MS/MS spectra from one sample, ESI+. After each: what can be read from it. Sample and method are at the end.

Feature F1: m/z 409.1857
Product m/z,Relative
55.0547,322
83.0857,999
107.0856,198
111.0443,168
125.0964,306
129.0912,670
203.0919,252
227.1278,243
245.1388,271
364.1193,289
Best ion formula, uncertain: C21H29O8+. Estimated probability 0.63. Retention time: 209 s.
Assigned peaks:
55.0547: C4H7+
83.0857: C6H11+
107.0856: C8H11+
111.0443: C6H7O2+
125.0964: C8H13O+
129.0912: C7H13O2+
203.0919: C9H15O5+
227.1278: C12H19O4+
245.1388: C12H21O5+

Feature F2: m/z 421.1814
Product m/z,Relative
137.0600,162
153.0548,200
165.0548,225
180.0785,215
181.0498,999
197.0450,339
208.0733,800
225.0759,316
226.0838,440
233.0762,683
Low-mass fragments fit 153.0548 C8H9O3+, 137.0600 C8H9O2+. Retention time: 185 s.

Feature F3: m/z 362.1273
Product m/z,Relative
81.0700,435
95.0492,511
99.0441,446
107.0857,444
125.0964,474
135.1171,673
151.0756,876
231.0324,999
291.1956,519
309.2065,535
Candidate ion formulas, none certain: C15H24NO7S+ 0.21. Low-mass fragments fit 151.0756 C9H11O2+, 135.1171 C10H15+, 125.0964 C8H13O+, 107.0857 C8H11+, 99.0441 C5H7O2+, 95.0492 C6H7O+, 81.0700 C6H9+. Retention time: 198 s.

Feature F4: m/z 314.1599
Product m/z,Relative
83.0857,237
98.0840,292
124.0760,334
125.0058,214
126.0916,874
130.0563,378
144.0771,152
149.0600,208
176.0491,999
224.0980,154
C15H24NO6+; most likely C15H23NO6 as [M+H]+. No structure assigned. This scan alone may not settle the call. Estimated probability 0.79. Retention time: 186 s.
Assigned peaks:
83.0857: C6H11+
124.0760: C7H10NO+
126.0916: C7H12NO+
149.0600: C9H9O2+

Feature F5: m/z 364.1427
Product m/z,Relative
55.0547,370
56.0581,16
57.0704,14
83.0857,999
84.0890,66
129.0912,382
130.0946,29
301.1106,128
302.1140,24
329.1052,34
Candidate ion formulas, none certain: C15H26NO7S+ 0.55; C18H23ClN3O3+ 0.30. Assuming C15H26NO7S+: main product ions: 301.1106 C14H21O5S+, 129.0912 C7H13O2+, 83.0857 C6H11+, 55.0547 C4H7+. Retention time: 219 s.

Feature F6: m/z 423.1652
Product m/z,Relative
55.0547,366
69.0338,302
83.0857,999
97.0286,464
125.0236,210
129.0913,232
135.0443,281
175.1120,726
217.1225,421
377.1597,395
C21H27O9+; most likely C21H26O9 as [M+H]+. No structure assigned. Estimated probability 0.83. Retention time: 215 s.
Assigned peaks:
55.0547: C4H7+
69.0338: C4H5O+
83.0857: C6H11+
97.0286: C5H5O2+
125.0236: C6H5O3+
129.0913: C7H13O2+
135.0443: C8H7O2+
175.1120: C12H15O+
217.1225: C14H17O2+
377.1597: C20H25O7+ loss of CH2O2

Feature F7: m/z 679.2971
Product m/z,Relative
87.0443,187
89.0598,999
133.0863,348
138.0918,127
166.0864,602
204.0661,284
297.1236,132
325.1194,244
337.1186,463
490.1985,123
Best ion formula, uncertain: C35H43N4O10+. Class: Tetrapyrroles and derivatives. Estimated probability 0.58. Retention time: 195 s.
Ranked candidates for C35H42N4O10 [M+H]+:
Hv-NCC-1, COC(=O)C1C(=O)c2c([nH]c(Cc3[nH]c(C=O)c(C)c3CCO)c2C)C1c1[nH]c(CC2NC(=O)C(C(O)CO)=C2C)c(C)c1CCC(=O)O (31%)
none of these (69%)
Assigned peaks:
87.0443: C4H7O2+
138.0918: C8H12NO+
166.0864: C9H12NO2+
204.0661: C11H10NO3+
297.1236: C17H17N2O3+
325.1194: C18H17N2O4+
337.1186: C19H17N2O4+
490.1985: C27H28N3O6+

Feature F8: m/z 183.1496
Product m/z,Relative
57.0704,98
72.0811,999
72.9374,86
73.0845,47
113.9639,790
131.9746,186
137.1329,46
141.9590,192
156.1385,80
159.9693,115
C10H19N2O+; most likely C10H18N2O as [M+H]+. No structure assigned. Much of the strong signal is not assigned to this ion. Retention time: 197 s.

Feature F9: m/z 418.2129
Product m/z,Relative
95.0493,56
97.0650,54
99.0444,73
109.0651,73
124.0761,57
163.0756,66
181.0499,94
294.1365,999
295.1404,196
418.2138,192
Candidate ion formulas, none certain: C25H28N3O3+ 0.68. Top candidate: [M+H]+ of C25H27N3O3. Assuming C25H28N3O3+: peaks explained: 163.0756 C10H11O2+, 124.0761 C7H10NO+, 109.0651 C7H9O+, 99.0444 C5H7O2+, 97.0650 C6H9O+, 95.0493 C6H7O+. Retention time: 199 s.

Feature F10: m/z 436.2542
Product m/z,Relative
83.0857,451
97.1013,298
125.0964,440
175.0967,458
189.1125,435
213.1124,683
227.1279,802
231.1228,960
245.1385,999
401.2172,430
Best ion formula, uncertain: C20H38NO9+. Retention time: 229 s.
Assigned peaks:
83.0857: C6H11+
97.1013: C7H13+
125.0964: C8H13O+
175.0967: C8H15O4+
189.1125: C9H17O4+
213.1124: C11H17O4+
227.1279: C12H19O4+
231.1228: C11H19O5+
245.1385: C12H21O5+
401.2172: C20H33O8+ loss of H2O + NH3

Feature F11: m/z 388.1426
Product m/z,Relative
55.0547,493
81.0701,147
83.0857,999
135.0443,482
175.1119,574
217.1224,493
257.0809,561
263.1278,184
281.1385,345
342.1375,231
Best ion formula, uncertain: C17H26NO7S+. Estimated probability 0.59. Retention time: 211 s.
Ranked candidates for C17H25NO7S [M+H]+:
Cc1ccc(C(=O)NCCS(=O)(=O)O)cc1OCCCC(C)(C)C(=O)O (in silico) (8%)
Cc1ccc(C(=O)O)cc1OCCCC(C)(C)C(=O)NCCS(=O)(=O)O (in silico) (3%)
none of these (89%)
Assigned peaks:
55.0547: C4H7+
81.0701: C6H9+
83.0857: C6H11+
135.0443: C8H7O2+
175.1119: C12H15O+
217.1224: C14H17O2+
257.0809: C15H13O4+
263.1278: C15H19O4+
281.1385: C15H21O5+
342.1375: C16H24NO5S+ loss of CH2O2

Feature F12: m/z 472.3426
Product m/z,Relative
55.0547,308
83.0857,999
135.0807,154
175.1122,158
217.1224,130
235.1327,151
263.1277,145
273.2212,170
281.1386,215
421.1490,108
Best ion formula, uncertain: C29H46NO4+. Estimated probability 0.83. Retention time: 219 s.
Assigned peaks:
55.0547: C4H7+
83.0857: C6H11+
135.0807: C9H11O+
175.1122: C12H15O+
217.1224: C14H17O2+
235.1327: C14H19O3+
263.1277: C15H19O4+
273.2212: C19H29O+

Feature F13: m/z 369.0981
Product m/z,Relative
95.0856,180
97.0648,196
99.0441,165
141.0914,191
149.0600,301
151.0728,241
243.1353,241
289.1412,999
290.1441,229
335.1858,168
Best ion formula, uncertain: C15H22NaO7S+. Estimated probability 0.61. Retention time: 220 s.
Assigned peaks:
95.0856: C7H11+
97.0648: C6H9O+
99.0441: C5H7O2+
141.0914: C8H13O2+
149.0600: C9H9O2+
151.0728: C7H12NaO2+
243.1353: C14H20NaO2+
289.1412: C15H22NaO4+ loss of SO3

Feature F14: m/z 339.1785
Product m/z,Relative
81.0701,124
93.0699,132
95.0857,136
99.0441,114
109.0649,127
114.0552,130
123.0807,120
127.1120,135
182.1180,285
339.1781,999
Low-mass fragments fit 127.1120 C8H15O+, 123.0807 C8H11O+, 114.0552 C5H8NO2+, 109.0649 C7H9O+, 99.0441 C5H7O2+, 95.0857 C7H11+, 93.0699 C7H9+, 81.0701 C6H9+. Retention time: 218 s.

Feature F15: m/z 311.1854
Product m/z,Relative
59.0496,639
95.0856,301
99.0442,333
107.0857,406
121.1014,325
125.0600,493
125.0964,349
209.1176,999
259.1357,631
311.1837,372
Best ion formula, uncertain: C17H27O5+. The call may need more than this one scan. Estimated probability 0.64. Retention time: 187 s.
Assigned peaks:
59.0496: C3H7O+
95.0856: C7H11+
99.0442: C5H7O2+
107.0857: C8H11+
121.1014: C9H13+
125.0600: C7H9O2+
125.0964: C8H13O+
209.1176: C12H17O3+
311.1837: precursor

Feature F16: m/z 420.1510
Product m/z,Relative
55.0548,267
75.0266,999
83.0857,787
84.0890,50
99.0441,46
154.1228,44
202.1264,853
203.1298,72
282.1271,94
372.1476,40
Candidate ion formulas, none certain: C21H27ClN3O2S+ 0.23. Low-mass fragments fit 83.0857 C6H11+, 55.0548 C4H7+. Retention time: 227 s.

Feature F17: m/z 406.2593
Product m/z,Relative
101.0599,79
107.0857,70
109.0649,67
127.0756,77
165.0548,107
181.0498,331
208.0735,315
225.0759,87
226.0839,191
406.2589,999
Best ion formula, uncertain: C23H36NO5+. Estimated probability 0.59. Retention time: 202 s.
Assigned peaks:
101.0599: C5H9O2+
107.0857: C8H11+
109.0649: C7H9O+
127.0756: C7H11O2+
165.0548: C9H9O3+
181.0498: C9H9O4+
208.0735: C11H12O4+•
225.0759: C11H13O5+
226.0839: C11H14O5+•
406.2589: precursor

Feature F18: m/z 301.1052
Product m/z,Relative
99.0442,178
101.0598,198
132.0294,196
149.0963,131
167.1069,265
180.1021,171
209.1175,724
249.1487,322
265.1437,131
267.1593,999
The ion is C12H22KO6+. Another ion of the same compound would help confirm this. Much of the strong signal is not assigned to this ion. Retention time: 178 s.

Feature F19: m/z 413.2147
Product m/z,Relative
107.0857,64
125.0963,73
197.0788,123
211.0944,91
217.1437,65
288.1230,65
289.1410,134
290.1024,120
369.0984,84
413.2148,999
Low-mass fragments fit 125.0963 C8H13O+, 107.0857 C8H11+. Retention time: 219 s.

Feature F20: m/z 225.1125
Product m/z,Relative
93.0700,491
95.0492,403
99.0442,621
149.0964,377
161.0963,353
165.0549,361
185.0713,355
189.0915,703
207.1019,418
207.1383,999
The ion is C12H17O4+. Estimated probability 1.00. Retention time: 185 s.
Assigned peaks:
93.0700: C7H9+
95.0492: C6H7O+
99.0442: C5H7O2+
149.0964: C10H13O+ loss of C2H4O3
161.0963: C11H13O+ loss of CH2O2 + H2O
165.0549: C9H9O3+ loss of C3H8O
189.0915: C12H13O2+ loss of 2 H2O
207.1019: C12H15O3+ loss of H2O

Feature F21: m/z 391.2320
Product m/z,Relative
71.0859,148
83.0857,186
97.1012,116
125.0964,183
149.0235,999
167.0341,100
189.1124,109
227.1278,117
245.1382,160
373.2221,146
Best ion formula, uncertain: C19H35O8+. Retention time: 222 s.
Assigned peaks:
71.0859: C5H11+
83.0857: C6H11+
97.1012: C7H13+
125.0964: C8H13O+
149.0235: C8H5O3+
167.0341: C8H7O4+
189.1124: C9H17O4+
227.1278: C12H19O4+
245.1382: C12H21O5+
373.2221: C19H33O7+ loss of H2O

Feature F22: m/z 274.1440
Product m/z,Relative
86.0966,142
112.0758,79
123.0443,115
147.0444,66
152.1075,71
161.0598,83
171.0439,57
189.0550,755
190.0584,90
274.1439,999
[M+H]+ of C16H19NO3; best candidate, uncertain: O=C(C=CC=Cc1ccc(O)c(O)c1)N1CCCCC1. Estimated probability 0.63. Retention time: 220 s.
Ranked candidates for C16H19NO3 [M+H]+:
O=C(C=CC=Cc1ccc(O)c(O)c1)N1CCCCC1 (63%)
none of these (37%)
Assigned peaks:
86.0966: C5H12N+
112.0758: C6H10NO+
123.0443: C7H7O2+
147.0444: C9H7O2+
152.1075: C9H14NO+
161.0598: C10H9O2+
171.0439: C11H7O2+
189.0550: C11H9O3+ loss of C5H11N
274.1439: precursor

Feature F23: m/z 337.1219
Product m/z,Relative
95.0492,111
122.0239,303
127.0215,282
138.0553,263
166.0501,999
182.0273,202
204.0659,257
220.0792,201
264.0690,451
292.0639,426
Candidate ion formulas, none certain: C16H21N2O4S+ 0.70. Top candidate: [M+H]+ of C16H20N2O4S. Assuming C16H21N2O4S+: assigned ions: 292.0639 C14H14NO4S+, 264.0690 C13H14NO3S+, 220.0792 C12H14NOS+, 204.0659 C11H10NO3+, 182.0273 C8H8NO2S+, 166.0501 C8H8NO3+, 138.0553 C7H8NO2+, 127.0215 C6H7OS+, 122.0239 C6H4NO2+, 95.0492 C6H7O+. Mass differences fit C2H7N to 292.0639. Retention time: 174 s.

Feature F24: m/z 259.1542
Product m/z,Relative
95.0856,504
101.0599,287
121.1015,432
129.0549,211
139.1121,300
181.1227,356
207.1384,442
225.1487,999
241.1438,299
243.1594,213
C13H23O5+; most likely C13H22O5 as [M+H]+. No structure assigned. Estimated probability 0.77. Retention time: 195 s.
Ranked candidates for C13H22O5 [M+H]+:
10-(oxiran-2-ylmethoxy)-10-oxodecanoic acid, O=C(O)CCCCCCCCC(=O)OCC1CO1 (9%)
O=C1CCCCCCCCC(=O)OCC(O)CO1 (in silico) (3%)
none of these (88%)
Assigned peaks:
95.0856: C7H11+
101.0599: C5H9O2+
121.1015: C9H13+
129.0549: C6H9O3+
139.1121: C9H15O+
181.1227: C11H17O2+ loss of C2H6O3
241.1438: C13H21O4+ loss of H2O

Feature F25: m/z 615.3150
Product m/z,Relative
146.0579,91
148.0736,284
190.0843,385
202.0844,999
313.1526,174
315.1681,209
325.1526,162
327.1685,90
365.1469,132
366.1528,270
[M+Na]+ of C33H44N4O6; best candidate, uncertain: Urobilinogen, CCC1=C(C)C(Cc2[nH]c(Cc3[nH]c(CC4NC(=O)C(C)=C4CC)c(C)c3CCC(=O)O)c(CCC(=O)O)c2C)NC1=O. Class: Tetrapyrroles and derivatives. Estimated probability 0.63. Retention time: 205 s.
Ranked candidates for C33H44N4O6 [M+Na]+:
Urobilinogen, CCC1=C(C)C(Cc2[nH]c(Cc3[nH]c(CC4NC(=O)C(C)=C4CC)c(C)c3CCC(=O)O)c(CCC(=O)O)c2C)NC1=O (63%)
CCC1=C(C)C(Cc2[nH]c(Cc3[nH]c(CC4NC(=O)C(CC)=C4C)c(C)c3CCC(=O)O)c(CCC(=O)O)c2C)NC1=O (4%)
none of these (33%)
Assigned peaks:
146.0579: C7H9NNaO+
148.0736: C7H11NNaO+
190.0843: C9H13NNaO2+
202.0844: C10H13NNaO2+
313.1526: C16H22N2NaO3+
315.1681: C16H24N2NaO3+
325.1526: C17H22N2NaO3+
327.1685: C17H24N2NaO3+
366.1528: C16H22N4O6+•

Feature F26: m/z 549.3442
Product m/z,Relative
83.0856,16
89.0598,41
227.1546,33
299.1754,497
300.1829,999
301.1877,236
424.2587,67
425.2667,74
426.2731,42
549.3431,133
C32H45N4O4+; most likely C32H44N4O4 as [M+H]+. No structure assigned. Class: Tetrapyrroles and derivatives. This scan alone may not settle the call. Estimated probability 0.88. Retention time: 225 s.
Assigned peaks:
299.1754: C18H23N2O2+
300.1829: C18H24N2O2+•
549.3431: precursor

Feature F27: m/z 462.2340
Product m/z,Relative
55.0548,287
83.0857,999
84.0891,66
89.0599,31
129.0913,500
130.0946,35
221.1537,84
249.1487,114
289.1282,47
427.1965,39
C21H36NO10+; most likely C21H32O10 as [M+NH4]+. No structure assigned. Estimated probability 0.90. Retention time: 199 s.
Assigned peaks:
55.0548: C4H7+
83.0857: C6H11+
129.0913: C7H13O2+
221.1537: C14H21O2+
249.1487: C15H21O3+
289.1282: C13H21O7+

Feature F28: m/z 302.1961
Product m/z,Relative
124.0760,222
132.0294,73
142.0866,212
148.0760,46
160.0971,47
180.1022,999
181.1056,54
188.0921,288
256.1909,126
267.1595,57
The ion is C15H28NO5+. This scan alone may not settle the call. Much of the strong signal is not assigned to this ion. Retention time: 193 s.

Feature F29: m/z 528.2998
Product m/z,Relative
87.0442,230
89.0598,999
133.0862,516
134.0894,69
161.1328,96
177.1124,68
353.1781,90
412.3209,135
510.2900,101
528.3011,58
C27H46NO7S+; most likely C27H45NO7S as [M+H]+. No structure assigned. Class: Steroids and steroid derivatives. This scan alone may not settle the call. Estimated probability 0.85. Retention time: 190 s.
Assigned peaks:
87.0442: C4H7O2+
161.1328: C12H17+
353.1781: C19H29O4S+
510.2900: C27H44NO6S+ loss of H2O
528.3011: precursor

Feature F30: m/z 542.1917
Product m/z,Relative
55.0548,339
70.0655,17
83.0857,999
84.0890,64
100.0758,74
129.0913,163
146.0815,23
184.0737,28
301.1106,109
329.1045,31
Low-mass fragments fit 129.0913 C7H13O2+, 100.0758 C5H10NO+, 83.0857 C6H11+, 55.0548 C4H7+. Retention time: 182 s.

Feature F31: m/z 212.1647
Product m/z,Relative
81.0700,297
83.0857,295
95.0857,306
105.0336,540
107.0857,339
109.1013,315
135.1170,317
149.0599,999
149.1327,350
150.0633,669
The ion is C12H22NO2+. Estimated probability 0.99. Retention time: 213 s.
Assigned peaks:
81.0700: C6H9+
83.0857: C6H11+
95.0857: C7H11+
105.0336: C7H5O+
107.0857: C8H11+
109.1013: C8H13+
135.1170: C10H15+ loss of C2H7NO2
149.1327: C11H17+ loss of CH5NO2

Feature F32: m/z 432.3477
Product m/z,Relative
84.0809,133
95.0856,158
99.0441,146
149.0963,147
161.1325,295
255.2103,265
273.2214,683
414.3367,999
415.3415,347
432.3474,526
C27H46NO3+; most likely C27H45NO3 as [M+H]+. No structure assigned. Class: Steroids and steroid derivatives. Estimated probability 0.88. Retention time: 215 s.
Assigned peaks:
84.0809: C5H10N+
95.0856: C7H11+
99.0441: C5H7O2+
149.0963: C10H13O+
161.1325: C12H17+
255.2103: C19H27+
273.2214: C19H29O+
414.3367: C27H44NO2+ loss of H2O
432.3474: precursor

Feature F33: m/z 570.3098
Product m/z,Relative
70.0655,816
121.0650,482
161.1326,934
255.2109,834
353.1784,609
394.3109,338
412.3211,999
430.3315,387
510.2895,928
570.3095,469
C29H48NO8S+; most likely C29H47NO8S as [M+H]+. No structure assigned. Class: Steroids and steroid derivatives. Estimated probability 0.90. Retention time: 210 s.
Assigned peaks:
70.0655: C4H8N+
121.0650: C8H9O+
161.1326: C12H17+
255.2109: C19H27+
353.1784: C19H29O4S+
394.3109: C27H40NO+
412.3211: C27H42NO2+
430.3315: C27H44NO3+
510.2895: C27H44NO6S+ loss of C2H4O2
570.3095: precursor

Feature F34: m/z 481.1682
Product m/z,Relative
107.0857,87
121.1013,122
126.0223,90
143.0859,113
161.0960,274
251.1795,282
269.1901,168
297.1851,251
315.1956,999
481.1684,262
Candidate ion formulas, none certain: C21H30NaO11+ 0.38. Low-mass fragments fit 161.0960 C11H13O+, 143.0859 C11H11+, 121.1013 C9H13+, 107.0857 C8H11+. Retention time: 216 s.

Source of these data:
Source: Homo sapiens
Acquired on: Q Exactive
Study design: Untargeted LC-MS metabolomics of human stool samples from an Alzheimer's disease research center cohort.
This injection: material: stool
Title: U19 Stanford ADRC Samples
Tags: metabolomics, stool samples
